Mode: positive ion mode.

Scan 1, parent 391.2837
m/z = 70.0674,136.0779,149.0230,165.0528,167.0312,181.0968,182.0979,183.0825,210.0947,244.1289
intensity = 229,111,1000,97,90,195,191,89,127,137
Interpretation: Ion C24H39O4+, likely [M+H]+ of C24H38O4; structure open. Likely class: Benzene and substituted derivatives. Estimated probability 0.90. It comes off at 4.1 min.
Assigned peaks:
- 149.0230 C8H5O3+

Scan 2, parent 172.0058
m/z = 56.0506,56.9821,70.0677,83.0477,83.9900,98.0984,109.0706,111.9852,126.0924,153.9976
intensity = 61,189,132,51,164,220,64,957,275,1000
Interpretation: Ion formula C6H6NO3S+; adduct and structure open. It comes off at 4.2 min.

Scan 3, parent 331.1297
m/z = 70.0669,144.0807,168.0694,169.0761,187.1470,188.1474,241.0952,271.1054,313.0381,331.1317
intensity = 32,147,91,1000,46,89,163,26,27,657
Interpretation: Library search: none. No confident formula. Neutral losses: C6H10O5 to 169.0761. Fragments with one fitting formula: 144.0807 C10H10N+. It comes off at 4.2 min.

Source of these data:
Source given for the study: vinegar
Mass spectrometer: Agilent 5977B,  TripleTOF5600
Sample: material: commercial vinegar
Title: Comprehensive Metabolomic Comparison of Five Cereal Vinegars Using Non-Targeted and Chemical Isotope Labeling LC-MS Analysis
Repository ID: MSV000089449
